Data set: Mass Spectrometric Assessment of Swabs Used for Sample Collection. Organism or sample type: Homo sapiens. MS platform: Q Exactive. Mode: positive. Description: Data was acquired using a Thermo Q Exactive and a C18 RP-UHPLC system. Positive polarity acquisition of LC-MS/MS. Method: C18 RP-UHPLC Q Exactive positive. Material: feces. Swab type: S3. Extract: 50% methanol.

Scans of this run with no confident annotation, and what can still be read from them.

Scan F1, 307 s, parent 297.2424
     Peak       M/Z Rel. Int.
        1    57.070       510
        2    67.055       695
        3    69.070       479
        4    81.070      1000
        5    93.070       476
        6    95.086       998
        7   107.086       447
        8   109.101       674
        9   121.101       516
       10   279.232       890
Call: Tentatively the lipid FA 18:1;O2 (C18H34O4, [M+H-H2O]+).
Peaks:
- 57.070 C4H9+
- 67.055 C5H7+
- 69.070 C5H9+
- 81.070 C6H9+
- 93.070 C7H9+
- 95.086 C7H11+
- 107.086 C8H11+ (loss of C10H22O3)
- 109.101 C8H13+ (loss of C10H20O3)
- 121.101 C9H13+ (loss of C9H20O3)
- 279.232 C18H31O2+ (loss of H2O)

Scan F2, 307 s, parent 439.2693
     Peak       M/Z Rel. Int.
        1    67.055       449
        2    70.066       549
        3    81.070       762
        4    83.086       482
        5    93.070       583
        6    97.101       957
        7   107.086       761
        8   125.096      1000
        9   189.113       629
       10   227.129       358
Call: By mass alone: 125.096 C8H13O+, 107.086 C8H11+, 97.101 C7H13+, 93.070 C7H9+, 83.086 C6H11+, 81.070 C6H9+, 70.066 C4H8N+, 67.055 C5H7+. Often a marker: 70.066 (proline immonium); isomers are possible.

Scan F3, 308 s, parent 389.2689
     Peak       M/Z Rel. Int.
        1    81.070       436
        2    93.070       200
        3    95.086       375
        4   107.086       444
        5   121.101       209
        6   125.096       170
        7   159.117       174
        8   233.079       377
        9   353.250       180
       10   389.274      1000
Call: By mass alone: 159.117 C12H15+, 125.096 C8H13O+, 121.101 C9H13+, 107.086 C8H11+, 95.086 C7H11+, 93.070 C7H9+, 81.070 C6H9+.

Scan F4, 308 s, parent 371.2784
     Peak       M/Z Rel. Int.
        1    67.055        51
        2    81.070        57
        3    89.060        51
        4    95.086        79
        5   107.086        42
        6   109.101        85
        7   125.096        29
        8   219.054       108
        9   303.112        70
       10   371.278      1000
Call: Ion formula probably C21H39O5+. A better scan would help confirm this.
Peaks:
- 67.055 C5H7+
- 81.070 C6H9+
- 95.086 C7H11+
- 107.086 C8H11+
- 109.101 C8H13+
- 125.096 C8H13O+
- 371.278 C21H39O5+ (precursor)

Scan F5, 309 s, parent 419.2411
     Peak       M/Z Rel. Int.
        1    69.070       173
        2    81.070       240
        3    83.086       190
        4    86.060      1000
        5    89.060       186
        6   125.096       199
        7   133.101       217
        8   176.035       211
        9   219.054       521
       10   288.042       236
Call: By mass alone: 133.101 C10H13+, 125.096 C8H13O+, 89.060 C4H9O2+, 86.060 C4H8NO+, 83.086 C6H11+, 81.070 C6H9+, 69.070 C5H9+. Often a marker: 89.060 (polyethylene glycol unit); isomers are possible.

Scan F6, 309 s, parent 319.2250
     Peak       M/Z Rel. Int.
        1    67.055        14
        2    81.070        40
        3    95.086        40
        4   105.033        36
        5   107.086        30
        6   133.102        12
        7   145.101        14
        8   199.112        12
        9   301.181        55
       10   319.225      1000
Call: The ion is C18H32NaO3+. This ion alone may not settle the call.
Peaks:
- 67.055 C5H7+
- 81.070 C6H9+
- 95.086 C7H11+
- 105.033 C7H5O+
- 107.086 C8H11+
- 133.102 C10H13+ (loss of C8H19NaO3)
- 145.101 C11H13+ (loss of C7H19NaO3)
- 319.225 C18H32NaO3+ (precursor)

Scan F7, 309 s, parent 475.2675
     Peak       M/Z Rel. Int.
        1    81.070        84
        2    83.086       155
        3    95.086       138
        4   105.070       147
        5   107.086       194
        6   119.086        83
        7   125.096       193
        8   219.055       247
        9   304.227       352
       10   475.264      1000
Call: By mass alone: 125.096 C8H13O+, 119.086 C9H11+, 107.086 C8H11+, 105.070 C8H9+, 95.086 C7H11+, 83.086 C6H11+, 81.070 C6H9+.

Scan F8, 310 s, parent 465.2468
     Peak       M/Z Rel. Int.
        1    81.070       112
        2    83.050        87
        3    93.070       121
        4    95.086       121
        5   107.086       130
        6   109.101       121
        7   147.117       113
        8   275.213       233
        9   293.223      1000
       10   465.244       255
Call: Ion formula probably C23H38NaO8+. This ion alone may not settle the call.

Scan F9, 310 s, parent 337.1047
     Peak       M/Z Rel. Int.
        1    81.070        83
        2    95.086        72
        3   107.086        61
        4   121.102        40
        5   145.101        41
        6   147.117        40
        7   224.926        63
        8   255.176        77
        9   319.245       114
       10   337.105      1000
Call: C18H18NaO5+; most likely C18H18O5 as [M+Na]+. No structure assigned. A better scan would help confirm this.
Peaks:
- 81.070 C6H9+
- 95.086 C7H11+
- 107.086 C8H11+
- 121.102 C9H13+
- 145.101 C11H13+ (loss of C7H5NaO5)
- 147.117 C11H15+ (loss of C7H3NaO5)
- 337.105 C18H18NaO5+ (precursor)

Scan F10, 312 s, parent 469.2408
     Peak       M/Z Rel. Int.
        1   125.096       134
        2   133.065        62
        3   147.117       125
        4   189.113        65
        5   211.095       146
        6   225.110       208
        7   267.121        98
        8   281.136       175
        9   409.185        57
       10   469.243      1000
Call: Ion formula probably C22H38NaO9+.
Peaks:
- 125.096 C8H13O+
- 133.065 C9H9O+
- 147.117 C11H15+
- 189.113 C9H17O4+
- 211.095 C9H16NaO4+
- 225.110 C10H18NaO4+
- 267.121 C12H20NaO5+
- 281.136 C13H22NaO5+ (loss of C9H16O4)
- 409.185 C19H30NaO8+ (loss of C3H8O)
- 469.243 C22H38NaO9+ (precursor)

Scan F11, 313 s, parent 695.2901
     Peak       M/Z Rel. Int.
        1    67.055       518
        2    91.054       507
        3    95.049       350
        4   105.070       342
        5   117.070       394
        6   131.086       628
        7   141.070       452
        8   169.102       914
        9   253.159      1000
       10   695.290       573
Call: C32H48NaO15+; most likely C32H48O15 as [M+Na]+. No structure assigned. This ion alone may not settle the call.
Peaks:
- 67.055 C5H7+
- 91.054 C7H7+
- 95.049 C6H7O+
- 105.070 C8H9+
- 117.070 C9H9+
- 131.086 C10H11+
- 141.070 C11H9+
- 169.102 C13H13+
- 253.159 C18H21O+
- 695.290 C32H48NaO15+ (precursor)

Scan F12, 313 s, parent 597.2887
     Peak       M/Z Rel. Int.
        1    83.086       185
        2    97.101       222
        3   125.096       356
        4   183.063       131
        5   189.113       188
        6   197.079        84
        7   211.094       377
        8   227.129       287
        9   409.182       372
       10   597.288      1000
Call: By mass alone: 125.096 C8H13O+, 97.101 C7H13+, 83.086 C6H11+.

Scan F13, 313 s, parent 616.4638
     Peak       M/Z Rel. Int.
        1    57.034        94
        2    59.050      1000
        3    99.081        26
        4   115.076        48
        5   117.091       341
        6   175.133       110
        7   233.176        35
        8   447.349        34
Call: Likely PPG (10), CC(O)COC(C)COC(C)COC(C)COC(C)COC(C)COC(C)COC(C)COC(C)COC(C)CO (C30H62O11, [M+NH4]+). Class: Organooxygen compounds.
Chance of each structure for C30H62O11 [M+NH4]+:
- PPG (10), CC(O)COC(C)COC(C)COC(C)COC(C)COC(C)COC(C)COC(C)COC(C)COC(C)CO, p=81%
- CC(O)COC(C)COC(C)COC(C)COC(C)COCC(C)OCC(C)OCC(C)OCC(C)OCC(C)O, p=6%
- other, p=13%
Peaks:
- 57.034 C3H5O+
- 59.050 C3H7O+
- 115.076 C6H11O2+
- 117.091 C6H13O2+
- 175.133 C9H19O3+

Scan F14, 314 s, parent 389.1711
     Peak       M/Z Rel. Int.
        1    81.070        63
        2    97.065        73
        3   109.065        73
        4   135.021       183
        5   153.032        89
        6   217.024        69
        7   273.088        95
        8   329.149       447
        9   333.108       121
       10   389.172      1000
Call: C16H31NaO7P+; most likely C16H31O7P as [M+Na]+. No structure assigned. A better scan would help confirm this.
Peaks:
- 81.070 C6H9+
- 97.065 C6H9O+
- 109.065 C7H9O+
- 217.024 C6H11NaO5P+ (loss of C10H20O2)
- 273.088 C10H19NaO5P+ (loss of C6H12O2)
- 329.149 C14H27NaO5P+ (loss of C2H4O2)
- 333.108 C12H23NaO7P+ (loss of C4H8)
- 389.172 C16H31NaO7P+ (precursor)

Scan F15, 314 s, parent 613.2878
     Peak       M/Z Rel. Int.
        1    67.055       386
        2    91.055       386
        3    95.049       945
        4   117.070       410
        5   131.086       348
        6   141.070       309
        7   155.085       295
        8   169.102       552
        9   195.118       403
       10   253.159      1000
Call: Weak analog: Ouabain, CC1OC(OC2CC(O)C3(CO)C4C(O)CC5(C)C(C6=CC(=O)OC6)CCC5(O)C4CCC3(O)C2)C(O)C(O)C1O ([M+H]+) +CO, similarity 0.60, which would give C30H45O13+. Tentative formulas, best first: C30H45O13+ (score 0.22, explains 100%). By mass alone: 169.102 C13H13+, 155.085 C12H11+, 141.070 C11H9+, 131.086 C10H11+, 117.070 C9H9+, 95.049 C6H7O+, 91.055 C7H7+, 67.055 C5H7+. Often a marker: 91.055 (benzyl or tropylium); isomers are possible.

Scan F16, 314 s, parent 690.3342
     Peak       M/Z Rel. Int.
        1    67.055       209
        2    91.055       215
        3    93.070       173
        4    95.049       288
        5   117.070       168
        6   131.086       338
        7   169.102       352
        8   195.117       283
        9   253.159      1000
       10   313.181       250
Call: C32H52NO15+; most likely C32H48O15 as [M+NH4]+. No structure assigned.
Peaks:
- 67.055 C5H7+
- 91.055 C7H7+
- 93.070 C7H9+
- 95.049 C6H7O+
- 117.070 C9H9+
- 131.086 C10H11+
- 169.102 C13H13+
- 195.117 C15H15+
- 253.159 C18H21O+
- 313.181 C20H25O3+

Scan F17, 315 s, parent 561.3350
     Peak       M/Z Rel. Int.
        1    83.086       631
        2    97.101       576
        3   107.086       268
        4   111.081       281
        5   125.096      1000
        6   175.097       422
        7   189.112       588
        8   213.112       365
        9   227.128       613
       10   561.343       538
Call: By mass alone: 125.096 C8H13O+, 111.081 C7H11O+, 107.086 C8H11+, 97.101 C7H13+, 83.086 C6H11+.

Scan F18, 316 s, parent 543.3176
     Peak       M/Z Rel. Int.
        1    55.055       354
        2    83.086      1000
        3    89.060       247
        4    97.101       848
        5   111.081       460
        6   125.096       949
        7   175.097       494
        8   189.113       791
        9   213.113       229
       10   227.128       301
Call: Ion formula probably C28H47O10+. This ion alone may not settle the call.
Peaks:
- 55.055 C4H7+
- 83.086 C6H11+
- 89.060 C4H9O2+
- 97.101 C7H13+
- 111.081 C7H11O+
- 125.096 C8H13O+
- 175.097 C8H15O4+
- 189.113 C9H17O4+
- 213.113 C11H17O4+
- 227.128 C12H19O4+

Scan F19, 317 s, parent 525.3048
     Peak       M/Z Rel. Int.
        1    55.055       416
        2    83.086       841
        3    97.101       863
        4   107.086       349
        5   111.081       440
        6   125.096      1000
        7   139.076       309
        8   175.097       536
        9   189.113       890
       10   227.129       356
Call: Tentative formulas, best first: C28H45O9+ (score 0.50, explains 100%). Assuming C28H45O9+: fragments: 227.129 C12H19O4+, 189.113 C9H17O4+, 175.097 C8H15O4+, 139.076 C8H11O2+, 125.096 C8H13O+, 111.081 C7H11O+, 107.086 C8H11+, 97.101 C7H13+, 83.086 C6H11+, 55.055 C4H7+.

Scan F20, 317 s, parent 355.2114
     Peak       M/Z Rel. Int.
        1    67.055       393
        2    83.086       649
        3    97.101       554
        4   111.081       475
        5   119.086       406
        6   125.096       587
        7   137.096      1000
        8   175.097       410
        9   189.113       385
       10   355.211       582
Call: Ion formula probably C19H31O6+.
Peaks:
- 67.055 C5H7+
- 83.086 C6H11+
- 97.101 C7H13+
- 111.081 C7H11O+
- 119.086 C9H11+
- 125.096 C8H13O+
- 137.096 C9H13O+
- 175.097 C8H15O4+ (loss of C11H16O2)
- 189.113 C9H17O4+ (loss of C10H14O2)
- 355.211 C19H31O6+ (precursor)

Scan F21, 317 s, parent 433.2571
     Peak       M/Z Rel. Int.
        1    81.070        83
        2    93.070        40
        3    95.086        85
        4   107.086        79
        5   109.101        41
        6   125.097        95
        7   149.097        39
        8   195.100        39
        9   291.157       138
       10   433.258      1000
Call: By mass alone: 149.097 C10H13O+, 125.097 C8H13O+, 109.101 C8H13+, 107.086 C8H11+, 95.086 C7H11+, 93.070 C7H9+, 81.070 C6H9+.

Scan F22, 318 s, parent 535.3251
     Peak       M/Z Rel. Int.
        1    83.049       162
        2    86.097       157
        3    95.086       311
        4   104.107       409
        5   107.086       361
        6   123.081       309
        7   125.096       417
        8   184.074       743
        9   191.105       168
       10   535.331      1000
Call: By mass alone: 125.096 C8H13O+, 123.081 C8H11O+, 107.086 C8H11+, 104.107 C5H14NO+, 95.086 C7H11+, 86.097 C5H12N+, 83.049 C5H7O+. Often a marker: 104.107 (choline); isomers are possible.

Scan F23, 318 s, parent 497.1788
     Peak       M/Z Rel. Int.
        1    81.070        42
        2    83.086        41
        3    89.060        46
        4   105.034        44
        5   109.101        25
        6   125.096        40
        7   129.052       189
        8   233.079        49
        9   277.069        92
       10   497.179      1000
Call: Ion formula probably C25H30NaO9+. A better scan would help confirm this.
Peaks:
- 81.070 C6H9+
- 83.086 C6H11+
- 89.060 C4H9O2+
- 105.034 C7H5O+
- 109.101 C8H13+
- 125.096 C8H13O+
- 129.052 C4H10NaO3+
- 233.079 C11H14NaO4+
- 277.069 C12H14NaO6+
- 497.179 C25H30NaO9+ (precursor)

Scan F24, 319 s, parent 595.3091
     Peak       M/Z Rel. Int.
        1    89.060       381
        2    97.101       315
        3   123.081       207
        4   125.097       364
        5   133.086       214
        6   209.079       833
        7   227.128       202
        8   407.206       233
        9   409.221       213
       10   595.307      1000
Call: Tentative formulas, best first: C29H48NaO11+ (score 0.20, explains 96%). By mass alone: 133.086 C6H13O3+, 125.097 C8H13O+, 123.081 C8H11O+, 97.101 C7H13+, 89.060 C4H9O2+. Often a marker: 133.086 (polyethylene glycol unit), 89.060 (polyethylene glycol unit); isomers are possible.

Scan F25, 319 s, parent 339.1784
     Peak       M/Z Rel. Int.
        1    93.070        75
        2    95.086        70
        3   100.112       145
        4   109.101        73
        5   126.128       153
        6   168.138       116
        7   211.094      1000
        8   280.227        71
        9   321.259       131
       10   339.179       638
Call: Ion formula probably C16H28NaO6+. This ion alone may not settle the call.
Peaks:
- 93.070 C7H9+
- 95.086 C7H11+
- 109.101 C8H13+
- 211.094 C9H16NaO4+ (loss of C7H12O2)
- 339.179 C16H28NaO6+ (precursor)

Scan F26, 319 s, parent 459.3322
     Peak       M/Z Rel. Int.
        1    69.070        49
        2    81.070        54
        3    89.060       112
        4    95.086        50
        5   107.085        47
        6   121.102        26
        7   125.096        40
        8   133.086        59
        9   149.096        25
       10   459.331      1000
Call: Tentative formulas, best first: C25H47O7+ (score 0.84, explains 100%). Top candidate: [M+H]+ of C25H46O7. Assuming C25H47O7+: assigned ions: 149.096 C10H13O+, 125.096 C8H13O+, 121.102 C9H13+, 107.085 C8H11+, 95.086 C7H11+, 81.070 C6H9+, 69.070 C5H9+.

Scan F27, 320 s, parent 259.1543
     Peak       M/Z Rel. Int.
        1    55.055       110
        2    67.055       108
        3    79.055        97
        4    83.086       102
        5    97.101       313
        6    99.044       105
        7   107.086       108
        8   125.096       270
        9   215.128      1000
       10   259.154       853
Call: Tentatively 1,4,7-trioxacyclohexadecane-8,16-dione, O=C1CCCCCCCC(=O)OCCOCCO1 or a related isomer (C13H22O5, [M+H]+).
Chance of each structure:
- 1,4,7-trioxacyclohexadecane-8,16-dione, O=C1CCCCCCCC(=O)OCCOCCO1 as [M+H]+, p=33%
- 9-[2-(2-hydroxyethoxy)ethoxy]-9-oxononanoic acid, O=C(O)CCCCCCCC(=O)OCCOCCO as [M+H-H2O]+, p=5%
- bis(2-hydroxyethyl) nonanedioate, O=C(CCCCCCCC(=O)OCCO)OCCO as [M+H-H2O]+, p=4%
- other, p=58%
Peaks:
- 55.055 C4H7+
- 67.055 C5H7+ (loss of C8H16O5)
- 79.055 C6H7+ (loss of C7H16O5)
- 83.086 C6H11+ (loss of C7H12O5)
- 97.101 C7H13+ (loss of C6H10O5)
- 99.044 C5H7O2+ (loss of C8H16O3)
- 107.086 C8H11+ (loss of C5H12O5)
- 125.096 C8H13O+ (loss of C5H10O4)
- 215.128 C11H19O4+ (loss of C2H4O)
- 259.154 C13H23O5+ (precursor)

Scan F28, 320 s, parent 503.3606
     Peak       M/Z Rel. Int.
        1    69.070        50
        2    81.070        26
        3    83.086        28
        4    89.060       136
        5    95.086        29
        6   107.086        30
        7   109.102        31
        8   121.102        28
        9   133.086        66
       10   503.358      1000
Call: By mass alone: 133.086 C6H13O3+, 121.102 C9H13+, 109.102 C8H13+, 107.086 C8H11+, 95.086 C7H11+, 89.060 C4H9O2+, 83.086 C6H11+, 81.070 C6H9+, 69.070 C5H9+. Often a marker: 133.086 (polyethylene glycol unit), 89.060 (polyethylene glycol unit); isomers are possible.

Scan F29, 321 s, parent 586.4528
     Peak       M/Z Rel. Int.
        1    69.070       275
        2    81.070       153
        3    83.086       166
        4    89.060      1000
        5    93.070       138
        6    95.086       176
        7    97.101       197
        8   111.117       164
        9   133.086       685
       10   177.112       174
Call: Tentatively CCCCCCCCCCCOCCOCCOCCOCCOCCOCCOCCOCCOCCO or a related isomer (C29H60O10, [M+NH4]+).
Chance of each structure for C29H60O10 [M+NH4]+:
- CCCCCCCCCCCC(O)COCCOCCOCCOCCOCCOCCOCCOCCO (in silico), p=11%
- CCCCCCCCCCCOCCOCCOCCOCCOCCOCCOCCOCCOCCO, p=5%
- other, p=84%
Peaks:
- 69.070 C5H9+
- 81.070 C6H9+
- 83.086 C6H11+
- 89.060 C4H9O2+
- 93.070 C7H9+
- 95.086 C7H11+
- 97.101 C7H13+
- 111.117 C8H15+
- 133.086 C6H13O3+
- 177.112 C8H17O4+

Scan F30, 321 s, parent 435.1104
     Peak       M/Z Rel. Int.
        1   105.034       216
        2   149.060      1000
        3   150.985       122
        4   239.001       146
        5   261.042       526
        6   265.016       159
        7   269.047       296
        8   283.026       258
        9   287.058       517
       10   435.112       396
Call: Tentatively cyflufenamid, O=C(Cc1ccccc1)NC(=NOCC1CC1)c1c(C(F)(F)F)ccc(F)c1F or a related isomer (C20H17F5N2O2, [M+Na]+). A better scan would help confirm this.
Chance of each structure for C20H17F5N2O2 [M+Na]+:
- cyflufenamid, O=C(Cc1ccccc1)NC(=NOCC1CC1)c1c(C(F)(F)F)ccc(F)c1F, p=32%
- other, p=68%
Peaks:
- 105.034 C7H5O+
- 149.060 C9H9O2+
- 261.042 C9H7F5N2Na+ (loss of C11H10O2)
- 283.026 C11H5F5N2Na+ (loss of C9H12O2)
- 287.058 C11H9F5N2Na+ (loss of C9H8O2)
- 435.112 C20H17F5N2NaO2+ (precursor)

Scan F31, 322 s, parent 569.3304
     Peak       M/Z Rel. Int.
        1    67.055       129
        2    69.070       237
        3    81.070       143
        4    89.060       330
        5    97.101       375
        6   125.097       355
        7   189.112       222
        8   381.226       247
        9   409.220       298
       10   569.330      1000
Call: By mass alone: 125.097 C8H13O+, 97.101 C7H13+, 89.060 C4H9O2+, 81.070 C6H9+, 69.070 C5H9+, 67.055 C5H7+. Often a marker: 89.060 (polyethylene glycol unit); isomers are possible.

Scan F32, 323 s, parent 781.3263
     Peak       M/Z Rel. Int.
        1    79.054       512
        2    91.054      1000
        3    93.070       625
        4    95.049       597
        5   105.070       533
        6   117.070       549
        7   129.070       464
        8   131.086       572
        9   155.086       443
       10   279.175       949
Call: C36H54NaO17+; most likely C36H54O17 as [M+Na]+. No structure assigned. This ion alone may not settle the call.
Peaks:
- 79.054 C6H7+
- 91.054 C7H7+
- 93.070 C7H9+
- 95.049 C6H7O+
- 105.070 C8H9+
- 117.070 C9H9+
- 129.070 C10H9+
- 131.086 C10H11+
- 155.086 C12H11+
- 279.175 C20H23O+

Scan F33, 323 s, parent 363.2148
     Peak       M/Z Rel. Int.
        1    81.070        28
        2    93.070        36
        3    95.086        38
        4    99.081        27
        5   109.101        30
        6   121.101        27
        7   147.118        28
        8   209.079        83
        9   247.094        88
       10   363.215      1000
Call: Ion formula probably C21H31O5+. This ion alone may not settle the call.
Peaks:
- 81.070 C6H9+
- 93.070 C7H9+
- 95.086 C7H11+
- 99.081 C6H11O+
- 109.101 C8H13+
- 121.101 C9H13+
- 147.118 C11H15+
- 363.215 C21H31O5+ (precursor)

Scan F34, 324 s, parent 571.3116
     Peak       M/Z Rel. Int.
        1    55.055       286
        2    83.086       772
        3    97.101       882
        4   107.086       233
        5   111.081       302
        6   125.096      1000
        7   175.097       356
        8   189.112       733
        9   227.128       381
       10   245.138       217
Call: C29H47O11+; most likely C29H46O11 as [M+H]+. No structure assigned.
Peaks:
- 55.055 C4H7+
- 83.086 C6H11+
- 97.101 C7H13+
- 107.086 C8H11+
- 111.081 C7H11O+
- 125.096 C8H13O+
- 175.097 C8H15O4+
- 189.112 C9H17O4+
- 227.128 C12H19O4+
- 245.138 C12H21O5+
